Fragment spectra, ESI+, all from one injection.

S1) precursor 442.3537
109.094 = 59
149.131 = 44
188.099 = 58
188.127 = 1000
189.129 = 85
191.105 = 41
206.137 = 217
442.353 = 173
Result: Tentative composition C25H48NO5+. Confidence 0.59. RT = 309 s.
Assigned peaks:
- 149.131: C11H17+
- 188.127: C9H18NO3+
- 191.105: C12H15O2+
- 206.137: C9H20NO4+
- 442.353: precursor

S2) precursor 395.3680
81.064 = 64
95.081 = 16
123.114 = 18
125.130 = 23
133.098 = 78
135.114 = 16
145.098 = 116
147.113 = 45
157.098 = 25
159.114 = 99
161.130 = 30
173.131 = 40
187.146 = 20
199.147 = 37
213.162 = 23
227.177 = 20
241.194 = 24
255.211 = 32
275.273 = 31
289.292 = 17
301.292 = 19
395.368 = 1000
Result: Tentative composition C29H47+. This scan alone may not settle the call. RT = 310 s

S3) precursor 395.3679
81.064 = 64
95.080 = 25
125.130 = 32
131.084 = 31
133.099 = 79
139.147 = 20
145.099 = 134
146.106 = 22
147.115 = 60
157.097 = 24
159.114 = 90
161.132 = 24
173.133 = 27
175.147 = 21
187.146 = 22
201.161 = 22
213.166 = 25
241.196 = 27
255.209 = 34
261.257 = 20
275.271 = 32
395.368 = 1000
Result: Tentative composition C29H47+. Likely class: Steroids and steroid derivatives. Confidence 0.88. RT = 311 s.
Assigned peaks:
- 131.084: C10H11+
- 133.099: C10H13+
- 139.147: C10H19+
- 145.099: C11H13+
- 147.115: C11H15+
- 159.114: C12H15+
- 161.132: C12H17+
- 173.133: C13H17+
- 175.147: C13H19+
- 187.146: C14H19+
- 201.161: C15H21+
- 241.196: C18H25+
- 255.209: C19H27+
- 261.257: C19H33+
- 275.271: C20H35+
- 395.368: precursor
Possible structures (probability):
- 0.19 Ikshusterol, CCC(CCC(C)C1CCC2C3C(O)C=C4CC(O)CCC4(C)C3CCC12C)C(C)C as [M+H-2H2O]+
- 0.04 Stigmast-4-ene-3,6-diol, CCC(CCC(C)C1CCC2C3CC(O)C4=CC(O)CCC4(C)C3CCC12C)C(C)C as [M+H-2H2O]+
- 0.04 CCC(CCC(C)C1CCC2C3C=CC4=CC=CCC4(C)C3CCC12C)C(C)C as [M+H]+
- 0.73 not listed

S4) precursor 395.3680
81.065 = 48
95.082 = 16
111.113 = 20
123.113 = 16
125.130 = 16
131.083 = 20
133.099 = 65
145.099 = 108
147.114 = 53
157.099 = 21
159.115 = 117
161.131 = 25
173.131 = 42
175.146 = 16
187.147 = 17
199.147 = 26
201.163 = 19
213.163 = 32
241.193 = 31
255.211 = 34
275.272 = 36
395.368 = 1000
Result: Tentative composition C29H47+. RT = 313 s

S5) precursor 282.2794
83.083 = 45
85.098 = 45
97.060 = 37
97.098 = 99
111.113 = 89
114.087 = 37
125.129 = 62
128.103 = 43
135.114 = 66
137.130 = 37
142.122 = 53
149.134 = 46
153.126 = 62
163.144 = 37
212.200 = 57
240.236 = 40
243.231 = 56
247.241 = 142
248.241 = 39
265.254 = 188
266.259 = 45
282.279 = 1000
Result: Probably FA 18:1 amide, C18H35NO, as [M+H]+. RT = 314 s

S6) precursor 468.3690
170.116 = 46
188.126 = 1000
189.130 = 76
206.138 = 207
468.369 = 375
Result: Ranked ion formulas (unconfirmed): C27H50NO5+ 0.80. If C27H50NO5+: assigned ions: 206.138 C9H20NO4+, 188.126 C9H18NO3+, 170.116 C9H16NO2+. RT = 316 s

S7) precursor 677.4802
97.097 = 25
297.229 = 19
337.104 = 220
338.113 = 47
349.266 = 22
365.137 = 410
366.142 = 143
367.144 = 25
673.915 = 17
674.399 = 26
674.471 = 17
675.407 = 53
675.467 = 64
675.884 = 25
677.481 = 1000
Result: Tentative composition C34H70NaO11+. Another ion of the same compound would help confirm this. RT = 317 s

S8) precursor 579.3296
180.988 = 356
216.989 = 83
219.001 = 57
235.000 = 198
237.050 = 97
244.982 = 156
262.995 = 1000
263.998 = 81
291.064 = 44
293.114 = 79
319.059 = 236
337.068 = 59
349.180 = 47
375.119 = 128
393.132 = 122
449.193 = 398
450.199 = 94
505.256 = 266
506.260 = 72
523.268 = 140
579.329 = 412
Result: Tentative composition C28H52O10P+. Confidence 0.67. RT = 318 s.
Assigned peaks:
- 180.988: C4H6O6P+
- 216.989: C7H6O6P+
- 237.050: C8H14O6P+
- 244.982: C8H6O7P+
- 337.068: C12H18O9P+
- 393.132: C16H26O9P+
- 449.193: C20H34O9P+
- 505.256: C24H42O9P+ (loss of C4H10O)
- 523.268: C24H44O10P+ (loss of C4H8)
- 579.329: precursor

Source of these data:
Organism: Homo sapiens
MS platform: maXis
Study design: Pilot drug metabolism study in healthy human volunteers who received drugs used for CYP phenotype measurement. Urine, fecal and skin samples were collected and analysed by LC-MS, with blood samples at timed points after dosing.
Material: skin
Clinical group: healthy
Dataset: DrugMetabolism
Accession: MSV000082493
